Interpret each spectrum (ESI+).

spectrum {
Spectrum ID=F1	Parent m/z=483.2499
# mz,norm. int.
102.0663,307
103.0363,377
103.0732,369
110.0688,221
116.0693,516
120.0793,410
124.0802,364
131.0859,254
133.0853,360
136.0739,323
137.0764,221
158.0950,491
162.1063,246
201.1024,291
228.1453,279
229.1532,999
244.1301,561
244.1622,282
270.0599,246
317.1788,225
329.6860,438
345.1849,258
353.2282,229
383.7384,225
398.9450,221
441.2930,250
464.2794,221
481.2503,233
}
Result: Small ions: 158.0950 C11H12N+, 133.0853 C6H13O3+, 120.0793 C8H10N+, 116.0693 C5H10NO2+. It comes off at 7.1 min.

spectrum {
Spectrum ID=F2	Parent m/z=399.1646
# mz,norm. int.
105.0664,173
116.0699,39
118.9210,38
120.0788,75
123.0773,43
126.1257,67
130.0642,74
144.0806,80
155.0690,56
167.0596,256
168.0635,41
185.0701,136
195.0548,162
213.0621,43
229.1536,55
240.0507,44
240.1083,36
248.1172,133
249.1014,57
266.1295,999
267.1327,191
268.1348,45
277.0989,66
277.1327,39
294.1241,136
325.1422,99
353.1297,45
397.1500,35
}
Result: Ranked ion formulas (unconfirmed): C20H23N4O5+ (score 0.38, explains 76%). Small ions: 144.0806 C10H10N+, 130.0642 C9H8N+. It comes off at 7.3 min.

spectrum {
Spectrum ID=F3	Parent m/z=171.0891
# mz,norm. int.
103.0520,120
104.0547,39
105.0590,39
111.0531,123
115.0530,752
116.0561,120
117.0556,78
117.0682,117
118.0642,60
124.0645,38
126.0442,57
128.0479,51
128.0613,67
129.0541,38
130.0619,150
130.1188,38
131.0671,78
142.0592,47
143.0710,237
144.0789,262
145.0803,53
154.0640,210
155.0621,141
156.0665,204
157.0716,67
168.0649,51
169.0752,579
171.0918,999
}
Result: Mass differences fit HCN to 144.0789. Small ions: 129.0541 C6H9O3+, 128.0479 C9H6N+, 118.0642 C8H8N+, 115.0530 C9H7+. It comes off at 6.0 min.

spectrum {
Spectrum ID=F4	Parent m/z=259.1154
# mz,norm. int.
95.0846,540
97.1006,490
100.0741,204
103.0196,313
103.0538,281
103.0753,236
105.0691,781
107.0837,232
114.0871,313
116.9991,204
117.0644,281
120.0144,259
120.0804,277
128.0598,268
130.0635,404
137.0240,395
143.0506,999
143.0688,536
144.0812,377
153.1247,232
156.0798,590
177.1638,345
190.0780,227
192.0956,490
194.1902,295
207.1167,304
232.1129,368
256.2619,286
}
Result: Small ions: 130.0635 C9H8N+, 120.0804 C8H10N+, 117.0644 C4H9N2O2+, 105.0691 C8H9+, 103.0753 C5H11O2+, 103.0538 C8H7+, 97.1006 C7H13+, 95.0846 C7H11+. It comes off at 7.3 min.

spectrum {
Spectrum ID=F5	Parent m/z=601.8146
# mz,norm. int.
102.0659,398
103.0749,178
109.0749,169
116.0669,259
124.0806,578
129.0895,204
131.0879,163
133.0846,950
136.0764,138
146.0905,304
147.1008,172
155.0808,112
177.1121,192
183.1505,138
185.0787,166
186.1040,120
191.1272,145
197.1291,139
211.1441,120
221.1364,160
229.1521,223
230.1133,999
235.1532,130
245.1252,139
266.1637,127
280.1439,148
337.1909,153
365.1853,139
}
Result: Small ions: 155.0808 C7H11N2O2+, 147.1008 C7H15O3+, 109.0749 C6H9N2+, 103.0749 C5H11O2+. It comes off at 7.8 min.

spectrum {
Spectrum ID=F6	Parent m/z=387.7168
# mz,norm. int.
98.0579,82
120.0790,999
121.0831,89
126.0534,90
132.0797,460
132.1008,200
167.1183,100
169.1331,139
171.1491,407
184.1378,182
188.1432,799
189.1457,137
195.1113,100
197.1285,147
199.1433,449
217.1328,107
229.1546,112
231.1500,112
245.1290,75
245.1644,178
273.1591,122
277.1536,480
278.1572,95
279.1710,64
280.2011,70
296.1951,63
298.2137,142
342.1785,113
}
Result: Small ions: 169.1331 C9H17N2O+, 132.0797 C9H10N+. It comes off at 6.4 min.

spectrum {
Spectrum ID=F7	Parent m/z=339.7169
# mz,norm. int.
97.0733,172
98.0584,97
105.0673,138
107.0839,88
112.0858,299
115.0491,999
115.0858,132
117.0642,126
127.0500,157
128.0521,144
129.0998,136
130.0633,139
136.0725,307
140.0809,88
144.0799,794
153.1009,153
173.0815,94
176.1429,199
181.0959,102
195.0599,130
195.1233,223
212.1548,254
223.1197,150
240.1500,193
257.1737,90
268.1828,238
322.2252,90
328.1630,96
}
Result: Small ions: 117.0642 C4H9N2O2+, 115.0858 C5H11N2O+, 115.0491 C4H7N2O2+, 112.0858 C5H10N3+. It comes off at 7.6 min.

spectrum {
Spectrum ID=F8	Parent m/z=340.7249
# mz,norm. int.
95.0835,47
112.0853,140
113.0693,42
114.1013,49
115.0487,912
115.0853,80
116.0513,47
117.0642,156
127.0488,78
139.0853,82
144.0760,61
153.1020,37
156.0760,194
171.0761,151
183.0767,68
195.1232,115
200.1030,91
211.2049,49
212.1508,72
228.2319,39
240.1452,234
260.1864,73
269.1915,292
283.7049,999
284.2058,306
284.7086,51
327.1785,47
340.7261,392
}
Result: Small ions: 127.0488 C5H7N2O2+, 115.0853 C5H11N2O+, 115.0487 C4H7N2O2+. It comes off at 8.2 min.

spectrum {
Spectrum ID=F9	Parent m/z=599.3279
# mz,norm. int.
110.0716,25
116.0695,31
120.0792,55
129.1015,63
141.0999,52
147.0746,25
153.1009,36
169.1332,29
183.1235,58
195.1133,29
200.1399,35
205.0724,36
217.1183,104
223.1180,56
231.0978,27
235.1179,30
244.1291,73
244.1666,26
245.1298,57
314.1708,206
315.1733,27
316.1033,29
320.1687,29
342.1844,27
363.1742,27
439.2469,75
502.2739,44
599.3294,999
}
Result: Small ions: 169.1332 C9H17N2O+, 147.0746 C5H11N2O3+, 129.1015 C6H13N2O+, 120.0792 C8H10N+, 116.0695 C5H10NO2+. It comes off at 4.4 min.

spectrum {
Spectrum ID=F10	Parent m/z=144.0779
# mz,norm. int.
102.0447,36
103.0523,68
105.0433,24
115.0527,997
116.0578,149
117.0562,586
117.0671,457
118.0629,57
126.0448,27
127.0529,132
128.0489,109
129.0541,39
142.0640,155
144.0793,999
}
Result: Mass differences fit HCN to 117.0671. Small ions: 142.0640 C10H8N+, 127.0529 C10H7+, 115.0527 C9H7+. It comes off at 2.4 min.

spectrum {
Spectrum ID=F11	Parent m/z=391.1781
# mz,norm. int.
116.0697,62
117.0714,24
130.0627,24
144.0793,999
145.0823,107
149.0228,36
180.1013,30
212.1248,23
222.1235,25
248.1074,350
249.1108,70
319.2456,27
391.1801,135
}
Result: Small ions: 144.0793 C10H10N+, 116.0697 C5H10NO2+. It comes off at 7.1 min.

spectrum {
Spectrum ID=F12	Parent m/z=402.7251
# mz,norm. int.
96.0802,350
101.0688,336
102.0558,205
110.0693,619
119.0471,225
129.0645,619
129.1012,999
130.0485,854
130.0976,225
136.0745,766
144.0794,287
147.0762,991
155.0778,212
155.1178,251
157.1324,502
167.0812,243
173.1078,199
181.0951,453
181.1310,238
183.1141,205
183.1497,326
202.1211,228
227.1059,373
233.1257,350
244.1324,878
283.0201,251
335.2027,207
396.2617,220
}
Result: Small ions: 157.1324 C8H17N2O+, 144.0794 C10H10N+, 130.0485 C5H8NO3+, 129.1012 C6H13N2O+, 129.0645 C5H9N2O2+, 96.0802 C6H10N+. It comes off at 3.5 min.

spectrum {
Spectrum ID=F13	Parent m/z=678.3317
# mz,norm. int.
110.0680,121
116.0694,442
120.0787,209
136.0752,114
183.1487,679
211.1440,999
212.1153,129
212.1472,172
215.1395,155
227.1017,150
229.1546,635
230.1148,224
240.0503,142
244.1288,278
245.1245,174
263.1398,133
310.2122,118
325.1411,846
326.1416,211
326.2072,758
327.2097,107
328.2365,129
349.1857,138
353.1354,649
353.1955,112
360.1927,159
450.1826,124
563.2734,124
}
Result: Small ions: 136.0752 C8H10NO+, 116.0694 C5H10NO2+. It comes off at 6.7 min.

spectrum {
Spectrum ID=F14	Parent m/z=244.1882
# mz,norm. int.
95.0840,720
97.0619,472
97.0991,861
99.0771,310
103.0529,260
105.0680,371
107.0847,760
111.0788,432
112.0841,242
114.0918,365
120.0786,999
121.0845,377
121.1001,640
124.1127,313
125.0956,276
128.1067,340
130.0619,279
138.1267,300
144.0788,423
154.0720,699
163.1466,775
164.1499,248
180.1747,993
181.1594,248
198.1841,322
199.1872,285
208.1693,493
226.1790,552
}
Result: Best ion formula, uncertain: C13H26NO3+. This ion alone may not settle the call. It comes off at 6.8 min.

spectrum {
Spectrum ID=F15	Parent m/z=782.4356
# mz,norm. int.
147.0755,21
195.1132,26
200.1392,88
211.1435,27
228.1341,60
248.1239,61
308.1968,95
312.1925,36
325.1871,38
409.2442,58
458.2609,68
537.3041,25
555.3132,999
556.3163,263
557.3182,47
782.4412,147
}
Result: [M+H]+ of C35H59N9O11; a weak lead is CCC(C)C(NC(=O)C(N)CC(N)=O)C(=O)N1CCCC1C(=O)N1CCCC1C(=O)NC(CC(C)C)C(=O)NC(C(=O)NC(CCC(N)=O)C(=O)O)C(C)O or something close to it. Confidence 0.52. It comes off at 4.5 min.
Candidates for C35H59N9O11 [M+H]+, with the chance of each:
  CCC(C)C(NC(=O)C(N)CC(N)=O)C(=O)N1CCCC1C(=O)N1CCCC1C(=O)NC(CC(C)C)C(=O)NC(C(=O)NC(CCC(N)=O)C(=O)O)C(C)O (0.43)
  other (0.57)
Peaks:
  m/z 782.4412 precursor
  m/z 248.1239 C10H14N7O+

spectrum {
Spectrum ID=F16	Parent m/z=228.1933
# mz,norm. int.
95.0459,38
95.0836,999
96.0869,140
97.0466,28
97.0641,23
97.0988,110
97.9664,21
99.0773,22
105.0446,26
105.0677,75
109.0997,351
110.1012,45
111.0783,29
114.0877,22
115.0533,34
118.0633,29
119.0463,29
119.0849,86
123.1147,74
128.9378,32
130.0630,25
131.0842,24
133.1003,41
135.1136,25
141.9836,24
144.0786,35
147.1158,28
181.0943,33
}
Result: Small ions: 109.0997 C8H13+. It comes off at 7.4 min.

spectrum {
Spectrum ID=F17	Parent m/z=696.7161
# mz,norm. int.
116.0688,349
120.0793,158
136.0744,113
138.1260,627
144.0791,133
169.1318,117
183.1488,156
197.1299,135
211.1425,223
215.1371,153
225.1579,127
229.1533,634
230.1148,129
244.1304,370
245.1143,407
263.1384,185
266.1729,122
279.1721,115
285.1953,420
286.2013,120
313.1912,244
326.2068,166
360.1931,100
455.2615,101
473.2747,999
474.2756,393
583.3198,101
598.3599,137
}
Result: Small ions: 144.0791 C10H10N+, 138.1260 C9H16N+, 120.0793 C8H10N+. It comes off at 6.8 min.

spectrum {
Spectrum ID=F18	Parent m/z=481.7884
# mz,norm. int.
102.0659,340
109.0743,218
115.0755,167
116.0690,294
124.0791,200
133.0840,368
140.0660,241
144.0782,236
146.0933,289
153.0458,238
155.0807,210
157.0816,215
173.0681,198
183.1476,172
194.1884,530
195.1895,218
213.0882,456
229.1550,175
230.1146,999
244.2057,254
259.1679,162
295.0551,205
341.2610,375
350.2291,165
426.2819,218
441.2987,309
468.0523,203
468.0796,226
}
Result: Small ions: 155.0807 C7H11N2O2+, 116.0690 C5H10NO2+. It comes off at 7.8 min.

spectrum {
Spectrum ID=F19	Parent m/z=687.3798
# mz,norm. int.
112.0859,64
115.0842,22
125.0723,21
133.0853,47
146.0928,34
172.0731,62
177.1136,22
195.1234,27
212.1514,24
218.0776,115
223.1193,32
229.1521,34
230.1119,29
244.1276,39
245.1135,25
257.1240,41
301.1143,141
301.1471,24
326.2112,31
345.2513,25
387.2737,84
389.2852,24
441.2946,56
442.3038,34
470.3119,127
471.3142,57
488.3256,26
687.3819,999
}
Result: Small ions: 133.0853 C6H13O3+, 112.0859 C5H10N3+. It comes off at 7.6 min.

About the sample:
Organism or sample type: Xenorhabdus
Instrument: impact
Preparation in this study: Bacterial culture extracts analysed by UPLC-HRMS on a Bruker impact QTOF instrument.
Study: Xenorhabdus Photorhabdus GoetheUni
Repository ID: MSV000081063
